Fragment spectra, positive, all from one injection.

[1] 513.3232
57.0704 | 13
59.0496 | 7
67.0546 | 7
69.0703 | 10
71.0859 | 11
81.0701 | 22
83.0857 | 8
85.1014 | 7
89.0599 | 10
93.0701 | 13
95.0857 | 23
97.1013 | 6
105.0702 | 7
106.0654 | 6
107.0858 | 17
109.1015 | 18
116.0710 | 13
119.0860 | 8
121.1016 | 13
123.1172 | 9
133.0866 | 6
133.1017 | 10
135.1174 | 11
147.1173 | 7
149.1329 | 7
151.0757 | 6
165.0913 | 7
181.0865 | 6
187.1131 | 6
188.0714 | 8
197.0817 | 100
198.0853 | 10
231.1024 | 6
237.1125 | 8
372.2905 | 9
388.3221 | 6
Fragments with one fitting formula: 149.1329 C11H17+, 147.1173 C11H15+, 135.1174 C10H15+, 133.1017 C10H13+, 133.0866 C6H13O3+, 123.1172 C9H15+, 121.1016 C9H13+, 119.0860 C9H11+, 116.0710 C5H10NO2+, 109.1015 C8H13+, 107.0858 C8H11+, 106.0654 C7H8N+, 105.0702 C8H9+, 97.1013 C7H13+, 95.0857 C7H11+, 93.0701 C7H9+, 89.0599 C4H9O2+, 85.1014 C6H13+, 83.0857 C6H11+, 81.0701 C6H9+, 71.0859 C5H11+, 69.0703 C5H9+, 67.0546 C5H7+, 59.0496 C3H7O+, 57.0704 C4H9+. It comes off at 5.7 min.

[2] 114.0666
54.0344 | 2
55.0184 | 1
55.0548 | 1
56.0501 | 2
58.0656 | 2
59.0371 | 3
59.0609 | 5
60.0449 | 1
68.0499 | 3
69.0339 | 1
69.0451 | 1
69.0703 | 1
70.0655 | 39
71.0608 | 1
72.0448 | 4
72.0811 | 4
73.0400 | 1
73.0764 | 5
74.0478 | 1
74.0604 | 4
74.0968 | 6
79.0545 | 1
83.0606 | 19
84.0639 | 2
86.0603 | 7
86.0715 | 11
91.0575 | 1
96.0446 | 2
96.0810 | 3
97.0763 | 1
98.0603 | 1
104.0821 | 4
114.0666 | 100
Composition C4H8N3O+; not identified further. It comes off at 5.7 min.

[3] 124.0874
59.0609 | 1 "C2H7N2+ (loss of C4H3N)"
81.0702 | 1
82.0654 | 1 "C5H8N+ (loss of CH2N2)"
83.0606 | 6 "C4H7N2+ (loss of C2H3N)"
84.0446 | 11
84.0558 | 2 "C3H6N3+ (loss of C3H4)"
84.0810 | 1 "C5H10N+ (loss of CN2)"
85.0397 | 1
97.0763 | 1 "C5H9N2+ (loss of HCN)"
107.0607 | 4 "C6H7N2+ (loss of NH3)"
124.0874 | 100 "C6H10N3+ precursor"
Composition C6H10N3+; not identified further. (p = 1.00). It comes off at 5.6 min.

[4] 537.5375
86.0965 | 3
95.0856 | 2
104.1072 | 16 "C5H14NO+"
184.0740 | 18
197.0817 | 2
264.2688 | 6 "C18H34N+"
281.2954 | 29 "C18H37N2+"
282.2795 | 100 "C18H36NO+"
283.2828 | 19
299.3060 | 21 "C18H39N2O+"
300.3094 | 4
437.2701 | 3
509.2924 | 2
537.5374 | 4 "C34H69N2O2+ precursor"
Tentatively N-[2-(hexadecanoylamino)ethyl]hexadecanamide, CCCCCCCCCCCCCCCC(=O)NCCNC(=O)CCCCCCCCCCCCCCC or a related isomer (C34H68N2O2, [M+H]+). Class: Fatty Acyls. (p = 0.65). It comes off at 5.8 min.
Candidates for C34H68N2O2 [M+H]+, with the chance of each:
0.65 N-[2-(hexadecanoylamino)ethyl]hexadecanamide, CCCCCCCCCCCCCCCC(=O)NCCNC(=O)CCCCCCCCCCCCCCC
0.35 something else

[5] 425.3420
55.0548 | 5 "C4H7+"
57.0704 | 5 "C4H9+"
60.0813 | 7
67.0546 | 6 "C5H7+"
69.0702 | 18 "C5H9+"
81.0701 | 18 "C6H9+"
83.0857 | 10 "C6H11+"
85.0286 | 58 "C4H5O2+"
93.0700 | 6 "C7H9+"
95.0856 | 18 "C7H11+"
97.1013 | 7 "C7H13+"
107.0857 | 8 "C8H11+"
109.1015 | 16 "C8H13+"
110.0603 | 4
119.0860 | 4 "C9H11+"
121.1015 | 8 "C9H13+"
123.1172 | 8 "C9H15+"
133.1017 | 4 "C10H13+"
135.1173 | 8 "C10H15+"
137.1330 | 4 "C10H17+"
147.1172 | 4 "C11H15+"
149.0964 | 4 "C10H13O+"
149.1328 | 7 "C11H17+"
151.0757 | 4
159.1170 | 3
165.0913 | 100 "C10H13O2+"
166.0945 | 5
169.0263 | 4
175.0758 | 3
177.0914 | 6 "C11H13O2+"
189.0916 | 5 "C12H13O2+"
191.1073 | 6 "C12H15O2+"
203.1075 | 13 "C13H15O2+"
205.1228 | 11 "C13H17O2+"
217.1225 | 4
425.3420 | 19 "C29H45O2+ precursor"
Tentatively alpha-Tocotrienol, CC(C)=CCCC(C)=CCCC(C)=CCCC1(C)CCc2c(C)c(O)c(C)c(C)c2O1 or a related isomer (C29H44O2, [M+H]+). (p = 0.52). It comes off at 5.7 min.
Candidates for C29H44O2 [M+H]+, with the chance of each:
0.38 alpha-Tocotrienol, CC(C)=CCCC(C)=CCCC(C)=CCCC1(C)CCc2c(C)c(O)c(C)c(C)c2O1
0.03 C=CC(=C(C)CCC=C(C)CCCC(C)C)C1(C)CCc2c(C)c(O)c(C)c(C)c2O1
0.59 something else

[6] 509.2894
57.0704 | 5 "C4H9+"
60.0813 | 4 "C3H10N+"
62.0605 | 4 "C2H8NO+"
69.0703 | 3
71.0859 | 4 "C5H11+"
81.0701 | 3
83.0858 | 3
85.1014 | 3
86.0966 | 14 "C5H12N+"
95.0857 | 4 "C7H11+"
104.1072 | 100 "C5H14NO+"
105.1106 | 3
109.1015 | 3
125.0003 | 7
165.0913 | 4
179.0708 | 2
184.0740 | 25 "C9H12O4+•"
254.2482 | 4
282.2796 | 4
369.3368 | 14
370.3399 | 2
509.2895 | 26 "C23H45N2O8S+ precursor"
Tentative composition C23H45N2O8S+. The call may need more than this one scan. (p = 0.51). It comes off at 5.6 min.

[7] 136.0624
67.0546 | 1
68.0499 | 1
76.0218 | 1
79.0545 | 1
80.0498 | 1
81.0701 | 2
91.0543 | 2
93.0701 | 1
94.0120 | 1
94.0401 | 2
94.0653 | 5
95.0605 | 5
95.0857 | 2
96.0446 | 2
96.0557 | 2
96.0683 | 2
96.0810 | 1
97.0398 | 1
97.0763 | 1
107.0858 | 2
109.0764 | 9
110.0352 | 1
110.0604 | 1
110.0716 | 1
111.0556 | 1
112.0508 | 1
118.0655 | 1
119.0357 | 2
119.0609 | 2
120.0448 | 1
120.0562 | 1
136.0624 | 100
Tentative composition C5H6N5+. It comes off at 5.6 min.

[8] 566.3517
57.0704 | 2
69.0702 | 5 "C5H9+"
81.0701 | 6 "C6H9+"
83.0857 | 4
95.0856 | 6 "C7H11+"
97.1013 | 3
107.0857 | 2
109.1014 | 5 "C8H13+"
111.1171 | 2
121.1015 | 2
123.1172 | 3
126.0224 | 28 "C2H8NO3S+"
137.0966 | 2
149.0964 | 7 "C10H13O+"
149.1328 | 2
165.0913 | 100 "C10H13O2+"
166.0945 | 8
175.1122 | 3
177.0914 | 4 "C11H13O2+"
189.1280 | 2
191.1072 | 4
199.1125 | 4 "C14H15O+"
203.1074 | 7 "C13H15O2+"
205.1228 | 18 "C13H17O2+"
206.1262 | 3
413.3417 | 2
441.3367 | 3
Tentative composition C31H52NO6S+. (p = 0.80). It comes off at 5.6 min.

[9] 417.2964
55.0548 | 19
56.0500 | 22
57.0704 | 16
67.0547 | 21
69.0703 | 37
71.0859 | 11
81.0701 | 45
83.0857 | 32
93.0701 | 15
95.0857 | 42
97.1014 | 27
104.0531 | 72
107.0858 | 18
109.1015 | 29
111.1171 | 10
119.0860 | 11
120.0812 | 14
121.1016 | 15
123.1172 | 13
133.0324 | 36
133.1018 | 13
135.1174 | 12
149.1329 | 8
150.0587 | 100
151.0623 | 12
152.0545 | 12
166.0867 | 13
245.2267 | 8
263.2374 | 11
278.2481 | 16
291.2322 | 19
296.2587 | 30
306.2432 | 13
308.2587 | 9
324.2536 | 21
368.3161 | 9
Fragments with one fitting formula: 149.1329 C11H17+, 135.1174 C10H15+, 133.1018 C10H13+, 123.1172 C9H15+, 121.1016 C9H13+, 120.0812 C8H10N+, 119.0860 C9H11+, 111.1171 C8H15+, 109.1015 C8H13+, 107.0858 C8H11+, 97.1014 C7H13+, 95.0857 C7H11+, 93.0701 C7H9+, 83.0857 C6H11+, 81.0701 C6H9+, 71.0859 C5H11+, 69.0703 C5H9+, 67.0547 C5H7+, 57.0704 C4H9+, 56.0500 C3H6N+, 55.0548 C4H7+. It comes off at 5.8 min.

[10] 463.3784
55.0548 | 3
57.0704 | 5 "C4H9+"
69.0703 | 15 "C5H9+"
71.0859 | 3
81.0701 | 6 "C6H9+"
83.0857 | 9 "C6H11+"
95.0857 | 5 "C7H11+"
97.1014 | 6 "C7H13+"
109.1015 | 3
111.1171 | 3
123.1172 | 2
149.0965 | 6 "C10H13O+"
163.1120 | 5 "C11H15O+"
164.0836 | 11 "C10H12O2+•"
165.0914 | 100 "C10H13O2+"
166.0946 | 12
175.1122 | 3
177.0915 | 5 "C11H13O2+"
189.0916 | 2
191.1074 | 5 "C12H15O2+"
203.1075 | 6 "C13H15O2+"
205.1229 | 12 "C13H17O2+"
206.1263 | 2
219.1384 | 2
231.1382 | 2
426.3495 | 3
427.3562 | 12
428.3642 | 11
444.3600 | 2
445.3657 | 3
446.3756 | 7
Tentatively Cc1c(C)c2c(c(C)c1O)CCC(C)(CCCC(C)CCCC(C)(O)CCCC(C)(C)O)O2 or a related isomer (C29H50O4, [M+H]+). (p = 0.51). It comes off at 5.7 min.
Candidates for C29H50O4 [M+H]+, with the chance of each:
0.15 Cc1c(C)c2c(c(C)c1O)CCC(C)(CCCC(C)CCCC(C)(O)CCCC(C)(C)O)O2
0.05 Cc1c(C)c2c(c(C)c1O)CCC(C)(CCCC(C)CC(O)CC(C)CCCC(C)(C)O)O2
0.80 something else

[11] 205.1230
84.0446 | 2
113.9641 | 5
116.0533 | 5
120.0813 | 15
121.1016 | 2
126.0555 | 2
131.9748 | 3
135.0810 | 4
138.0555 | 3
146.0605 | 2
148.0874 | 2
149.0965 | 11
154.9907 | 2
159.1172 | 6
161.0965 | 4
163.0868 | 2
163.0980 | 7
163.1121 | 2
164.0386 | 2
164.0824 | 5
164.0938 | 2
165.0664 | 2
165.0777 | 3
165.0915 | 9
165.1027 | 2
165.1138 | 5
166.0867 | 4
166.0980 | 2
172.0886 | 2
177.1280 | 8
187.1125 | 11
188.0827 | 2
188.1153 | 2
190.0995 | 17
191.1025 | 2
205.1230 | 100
Neutral losses: H2O to 187.1125, CO to 177.1280, C2H2O to 163.1121, CH2O2 to 159.1172. Fragments with one fitting formula: 166.0980 C8H12N3O+, 165.1027 C9H13N2O+, 163.1121 C11H15O+, 159.1172 C12H15+, 149.0965 C10H13O+, 148.0874 C8H10N3+, 135.0810 C9H11O+, 121.1016 C9H13+. It comes off at 5.7 min.

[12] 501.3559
55.0548 | 2 "C4H7+"
57.0704 | 3 "C4H9+"
67.0547 | 2 "C5H7+"
69.0703 | 5 "C5H9+"
71.0860 | 3 "C5H11+"
81.0702 | 6 "C6H9+"
83.0858 | 3 "C6H11+"
86.0966 | 2
93.0701 | 3 "C7H9+"
95.0858 | 6 "C7H11+"
97.1015 | 4 "C7H13+"
106.0654 | 3
107.0858 | 4 "C8H11+"
109.1016 | 4 "C8H13+"
119.0859 | 2 "C9H11+"
121.1017 | 3 "C9H13+"
123.1172 | 4 "C9H15+"
133.1017 | 2 "C10H13+"
135.1174 | 2 "C10H15+"
138.0919 | 5
139.0759 | 2 "C8H11O2+"
149.1328 | 2 "C11H17+"
161.1331 | 2 "C12H17+"
164.0708 | 3
165.0914 | 6 "C10H13O2+"
180.1025 | 22
181.1062 | 2
187.1124 | 7 "C13H15O+"
197.0817 | 3 "C10H13O4+"
203.0688 | 2 "C10H12NaO3+"
321.2769 | 6 "C19H38NaO2+"
322.2806 | 2
442.3688 | 6
483.3457 | 3 "C29H48NaO4+ (loss of H2O)"
484.3798 | 5
501.3554 | 100 "C29H50NaO5+ precursor"
Likely formula C29H50O5 ([M+Na]+, ion C29H50NaO5+). (p = 0.88). It comes off at 5.6 min.

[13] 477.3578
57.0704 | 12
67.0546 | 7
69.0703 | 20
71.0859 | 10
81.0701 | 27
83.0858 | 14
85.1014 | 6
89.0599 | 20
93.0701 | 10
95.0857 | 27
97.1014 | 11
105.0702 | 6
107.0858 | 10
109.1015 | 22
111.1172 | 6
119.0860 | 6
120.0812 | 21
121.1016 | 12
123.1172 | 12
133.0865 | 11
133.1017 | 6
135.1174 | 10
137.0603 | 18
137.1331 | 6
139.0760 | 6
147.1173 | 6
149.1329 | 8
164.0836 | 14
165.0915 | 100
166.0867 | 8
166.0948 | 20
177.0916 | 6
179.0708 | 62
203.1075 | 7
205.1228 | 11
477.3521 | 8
Fragments with one fitting formula: 149.1329 C11H17+, 147.1173 C11H15+, 139.0760 C8H11O2+, 137.1331 C10H17+, 137.0603 C8H9O2+, 135.1174 C10H15+, 133.1017 C10H13+, 133.0865 C6H13O3+, 123.1172 C9H15+, 121.1016 C9H13+, 120.0812 C8H10N+, 119.0860 C9H11+, 111.1172 C8H15+, 109.1015 C8H13+, 107.0858 C8H11+, 105.0702 C8H9+, 97.1014 C7H13+, 95.0857 C7H11+, 93.0701 C7H9+, 89.0599 C4H9O2+, 85.1014 C6H13+, 83.0858 C6H11+, 81.0701 C6H9+, 71.0859 C5H11+, 69.0703 C5H9+, 67.0546 C5H7+, 57.0704 C4H9+. It comes off at 5.6 min.

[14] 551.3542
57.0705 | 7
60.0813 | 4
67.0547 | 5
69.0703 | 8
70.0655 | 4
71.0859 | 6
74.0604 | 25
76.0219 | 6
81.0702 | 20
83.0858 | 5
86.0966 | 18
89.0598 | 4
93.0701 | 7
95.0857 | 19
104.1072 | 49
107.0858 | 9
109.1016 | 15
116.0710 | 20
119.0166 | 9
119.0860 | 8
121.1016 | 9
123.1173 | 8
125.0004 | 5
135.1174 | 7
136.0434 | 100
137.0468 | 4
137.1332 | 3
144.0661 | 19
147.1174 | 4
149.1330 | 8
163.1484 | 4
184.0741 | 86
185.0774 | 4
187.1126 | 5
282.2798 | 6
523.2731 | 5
Fragments with one fitting formula: 149.1330 C11H17+, 144.0661 C6H10NO3+, 135.1174 C10H15+, 123.1173 C9H15+, 121.1016 C9H13+, 119.0860 C9H11+, 116.0710 C5H10NO2+, 109.1016 C8H13+, 107.0858 C8H11+, 104.1072 C5H14NO+, 95.0857 C7H11+, 93.0701 C7H9+, 86.0966 C5H12N+, 81.0702 C6H9+, 74.0604 C3H8NO+, 71.0859 C5H11+, 69.0703 C5H9+, 67.0547 C5H7+, 57.0705 C4H9+. It comes off at 5.6 min.

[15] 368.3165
55.0548 | 2
57.0704 | 2
67.0546 | 3
69.0703 | 6 "C5H9+"
72.0811 | 21 "C4H10N+"
81.0701 | 5 "C6H9+"
83.0858 | 4
86.0966 | 100 "C5H12N+"
87.1000 | 5
95.0857 | 4 "C7H11+"
97.1014 | 2
109.1015 | 2
114.0917 | 7 "C6H12NO+"
118.0866 | 15 "C5H12NO2+"
121.1016 | 4
131.1184 | 2
132.1025 | 62 "C6H14NO2+"
133.1058 | 4
135.1173 | 2
282.2795 | 4
Tentatively the lipid FA 16:1 amide of leucine (C22H41NO3, [M+H]+). (p = 0.66). It comes off at 5.6 min.

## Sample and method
Source: Mus musculus
MS platform: Q-Exactive
Study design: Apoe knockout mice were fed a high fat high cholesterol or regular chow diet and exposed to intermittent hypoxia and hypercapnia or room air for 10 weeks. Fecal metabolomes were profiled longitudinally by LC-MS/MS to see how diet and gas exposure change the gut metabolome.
Genotype: Apoe knockout
Material: feces
Title: ApoEKO IHC mousegut
